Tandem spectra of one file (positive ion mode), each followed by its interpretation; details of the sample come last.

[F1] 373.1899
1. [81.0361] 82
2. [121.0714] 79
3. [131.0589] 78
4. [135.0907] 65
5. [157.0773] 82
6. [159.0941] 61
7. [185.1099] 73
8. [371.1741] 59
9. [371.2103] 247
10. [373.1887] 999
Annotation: Unassigned. RT = 4.8 min

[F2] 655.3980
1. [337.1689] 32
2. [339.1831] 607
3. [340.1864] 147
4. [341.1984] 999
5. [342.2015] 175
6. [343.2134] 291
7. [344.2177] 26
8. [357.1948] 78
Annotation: Best ion formula, uncertain: C40H56NaO6+. RT = 4.8 min

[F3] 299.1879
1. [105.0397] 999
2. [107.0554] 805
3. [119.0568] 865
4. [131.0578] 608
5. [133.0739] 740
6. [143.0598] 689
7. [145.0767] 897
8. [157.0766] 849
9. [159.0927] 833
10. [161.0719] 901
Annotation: Low-mass fragments fit 157.0766 C10H9N2+, 143.0598 C9H7N2+. RT = 4.8 min

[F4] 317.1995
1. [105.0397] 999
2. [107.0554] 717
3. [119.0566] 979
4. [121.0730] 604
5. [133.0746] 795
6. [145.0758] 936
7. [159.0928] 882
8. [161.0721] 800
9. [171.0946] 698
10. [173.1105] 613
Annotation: Low-mass fragments fit 145.0758 C9H9N2+. RT = 4.9 min

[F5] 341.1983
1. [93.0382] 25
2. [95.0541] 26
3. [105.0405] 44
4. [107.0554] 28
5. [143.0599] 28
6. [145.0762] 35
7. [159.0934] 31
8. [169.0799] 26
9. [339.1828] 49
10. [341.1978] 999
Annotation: Low-mass fragments fit 145.0762 C9H9N2+, 143.0599 C9H7N2+. RT = 4.9 min

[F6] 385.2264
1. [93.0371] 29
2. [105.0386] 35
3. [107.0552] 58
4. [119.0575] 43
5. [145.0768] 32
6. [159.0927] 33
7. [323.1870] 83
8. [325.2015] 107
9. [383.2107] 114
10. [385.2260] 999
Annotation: Unknown. RT = 4.9 min

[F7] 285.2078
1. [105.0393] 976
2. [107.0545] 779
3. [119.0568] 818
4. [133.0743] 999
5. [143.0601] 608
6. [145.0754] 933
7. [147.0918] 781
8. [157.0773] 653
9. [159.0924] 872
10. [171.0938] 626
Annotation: Low-mass fragments fit 147.0918 C9H11N2+, 143.0601 C9H7N2+. RT = 4.9 min

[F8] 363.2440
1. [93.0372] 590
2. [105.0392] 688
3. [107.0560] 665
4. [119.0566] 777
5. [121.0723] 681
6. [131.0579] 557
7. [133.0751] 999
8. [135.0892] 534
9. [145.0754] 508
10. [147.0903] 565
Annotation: Unassigned. RT = 4.9 min

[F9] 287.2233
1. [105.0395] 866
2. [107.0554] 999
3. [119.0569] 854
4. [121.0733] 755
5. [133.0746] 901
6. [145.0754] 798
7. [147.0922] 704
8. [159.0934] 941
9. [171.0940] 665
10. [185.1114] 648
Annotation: Low-mass fragments fit 147.0922 C9H11N2+. RT = 4.9 min

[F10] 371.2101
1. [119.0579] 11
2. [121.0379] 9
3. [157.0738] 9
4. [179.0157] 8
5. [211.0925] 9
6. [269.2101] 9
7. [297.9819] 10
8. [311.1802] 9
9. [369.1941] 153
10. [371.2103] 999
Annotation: Formula candidates: C18H32N2O4P+ (score 0.13, explains 41%). RT = 5.0 min

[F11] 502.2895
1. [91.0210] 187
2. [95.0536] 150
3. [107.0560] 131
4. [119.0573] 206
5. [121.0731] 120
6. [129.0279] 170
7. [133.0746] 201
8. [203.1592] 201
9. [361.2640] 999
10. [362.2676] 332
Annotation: Unassigned. RT = 5.0 min

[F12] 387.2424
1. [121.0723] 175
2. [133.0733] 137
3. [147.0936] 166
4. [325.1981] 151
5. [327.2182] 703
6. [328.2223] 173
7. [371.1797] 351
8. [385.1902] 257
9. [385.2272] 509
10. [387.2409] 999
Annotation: Unassigned. RT = 5.0 min

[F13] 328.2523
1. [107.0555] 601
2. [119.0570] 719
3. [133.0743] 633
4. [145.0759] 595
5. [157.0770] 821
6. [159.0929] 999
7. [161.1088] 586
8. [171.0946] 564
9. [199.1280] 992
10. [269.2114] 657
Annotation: No confident match or formula. RT = 5.1 min

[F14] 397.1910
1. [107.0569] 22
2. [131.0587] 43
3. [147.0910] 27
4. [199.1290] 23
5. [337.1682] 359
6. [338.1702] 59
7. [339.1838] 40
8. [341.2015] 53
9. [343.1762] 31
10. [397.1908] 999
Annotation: Precursor loses C2H4O2 to 337.1682. Low-mass fragments fit 147.0910 C9H11N2+. RT = 5.1 min

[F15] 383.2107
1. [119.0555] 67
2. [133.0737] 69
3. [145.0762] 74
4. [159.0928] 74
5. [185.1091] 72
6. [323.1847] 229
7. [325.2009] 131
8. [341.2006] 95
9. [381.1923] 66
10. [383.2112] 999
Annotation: Best ion formula, uncertain: C26H27N2O+. May be an in-source fragment. RT = 5.1 min

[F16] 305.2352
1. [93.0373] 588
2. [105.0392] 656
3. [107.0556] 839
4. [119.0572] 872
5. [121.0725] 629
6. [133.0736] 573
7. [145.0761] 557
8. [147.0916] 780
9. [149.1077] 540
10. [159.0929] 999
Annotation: Low-mass fragments fit 149.1077 C9H13N2+, 147.0916 C9H11N2+, 145.0761 C9H9N2+. RT = 5.2 min

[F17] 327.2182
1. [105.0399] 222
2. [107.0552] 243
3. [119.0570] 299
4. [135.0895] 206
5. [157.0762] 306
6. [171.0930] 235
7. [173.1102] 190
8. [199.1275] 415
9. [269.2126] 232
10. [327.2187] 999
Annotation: Low-mass fragments fit 157.0762 C10H9N2+. RT = 5.2 min

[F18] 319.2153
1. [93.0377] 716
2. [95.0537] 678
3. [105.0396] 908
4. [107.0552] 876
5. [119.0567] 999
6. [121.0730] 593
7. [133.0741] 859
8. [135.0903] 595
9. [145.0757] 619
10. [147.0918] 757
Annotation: Low-mass fragments fit 147.0918 C9H11N2+, 145.0757 C9H9N2+. RT = 5.3 min

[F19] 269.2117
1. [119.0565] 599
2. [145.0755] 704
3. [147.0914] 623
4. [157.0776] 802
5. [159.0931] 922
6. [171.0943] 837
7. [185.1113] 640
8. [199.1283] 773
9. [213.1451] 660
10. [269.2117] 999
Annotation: No confident match or formula. RT = 5.3 min

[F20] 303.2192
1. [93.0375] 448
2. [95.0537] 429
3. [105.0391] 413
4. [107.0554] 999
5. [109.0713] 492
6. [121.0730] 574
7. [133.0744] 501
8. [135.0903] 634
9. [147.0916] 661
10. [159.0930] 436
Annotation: Low-mass fragments fit 147.0916 C9H11N2+. RT = 5.4 min

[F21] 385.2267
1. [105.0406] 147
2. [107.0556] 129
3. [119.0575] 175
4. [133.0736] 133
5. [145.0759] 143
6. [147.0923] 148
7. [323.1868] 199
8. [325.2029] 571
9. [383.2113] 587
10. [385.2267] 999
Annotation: Low-mass fragments fit 145.0759 C9H9N2+. RT = 5.4 min

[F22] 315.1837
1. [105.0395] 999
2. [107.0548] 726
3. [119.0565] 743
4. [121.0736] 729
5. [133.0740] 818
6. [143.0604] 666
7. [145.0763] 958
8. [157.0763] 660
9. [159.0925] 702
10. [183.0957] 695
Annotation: Low-mass fragments fit 157.0763 C10H9N2+, 145.0763 C9H9N2+, 143.0604 C9H7N2+. RT = 5.4 min

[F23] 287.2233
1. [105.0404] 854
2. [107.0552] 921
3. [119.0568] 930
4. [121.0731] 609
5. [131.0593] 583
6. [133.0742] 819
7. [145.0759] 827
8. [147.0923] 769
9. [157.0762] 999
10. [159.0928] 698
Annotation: Low-mass fragments fit 157.0762 C10H9N2+, 147.0923 C9H11N2+, 145.0759 C9H9N2+. RT = 5.5 min

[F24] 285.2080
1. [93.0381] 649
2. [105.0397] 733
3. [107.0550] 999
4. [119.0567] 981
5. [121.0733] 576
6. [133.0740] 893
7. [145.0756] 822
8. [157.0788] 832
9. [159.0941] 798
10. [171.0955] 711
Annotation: Low-mass fragments fit 145.0756 C9H9N2+. RT = 5.5 min

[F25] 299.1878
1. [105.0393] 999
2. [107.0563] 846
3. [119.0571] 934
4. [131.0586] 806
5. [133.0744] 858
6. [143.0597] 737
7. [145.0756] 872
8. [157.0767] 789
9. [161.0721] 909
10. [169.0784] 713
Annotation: Low-mass fragments fit 145.0756 C9H9N2+. RT = 5.7 min

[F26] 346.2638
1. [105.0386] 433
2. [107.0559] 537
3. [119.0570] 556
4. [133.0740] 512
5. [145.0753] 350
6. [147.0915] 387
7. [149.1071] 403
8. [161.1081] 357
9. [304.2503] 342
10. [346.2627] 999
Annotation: Not annotated. RT = 5.7 min

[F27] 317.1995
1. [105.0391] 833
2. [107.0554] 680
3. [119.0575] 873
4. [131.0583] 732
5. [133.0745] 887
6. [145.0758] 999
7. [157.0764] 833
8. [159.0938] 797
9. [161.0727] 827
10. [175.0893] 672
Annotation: Low-mass fragments fit 157.0764 C10H9N2+, 145.0758 C9H9N2+. RT = 5.7 min

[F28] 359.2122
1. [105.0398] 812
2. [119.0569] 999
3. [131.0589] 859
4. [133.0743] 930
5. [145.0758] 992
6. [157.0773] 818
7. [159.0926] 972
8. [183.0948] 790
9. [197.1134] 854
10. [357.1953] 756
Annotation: Low-mass fragments fit 145.0758 C9H9N2+. RT = 5.8 min

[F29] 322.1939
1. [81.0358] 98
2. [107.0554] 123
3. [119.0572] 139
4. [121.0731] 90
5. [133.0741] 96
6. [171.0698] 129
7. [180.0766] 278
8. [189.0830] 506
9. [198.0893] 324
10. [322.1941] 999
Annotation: No confident match or formula. RT = 5.8 min

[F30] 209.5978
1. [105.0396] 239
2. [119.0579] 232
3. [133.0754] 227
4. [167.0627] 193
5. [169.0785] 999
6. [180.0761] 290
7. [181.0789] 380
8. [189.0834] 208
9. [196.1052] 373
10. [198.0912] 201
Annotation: Unknown. RT = 5.8 min

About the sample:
Organism or sample type: Sarcophyton glaucum
MS platform: maXis
Method: C18 reverse phase, ESI positive, maXis
Extract: dichloromethane-methanol (1:1)
Genotype: clade F
Latitude and longitude as deposited: 7.54 N, 134.47 E
Material: soft coral tissue, dried
Dataset: Sarcophyton coral samples from Palau
Keywords: coral
Repository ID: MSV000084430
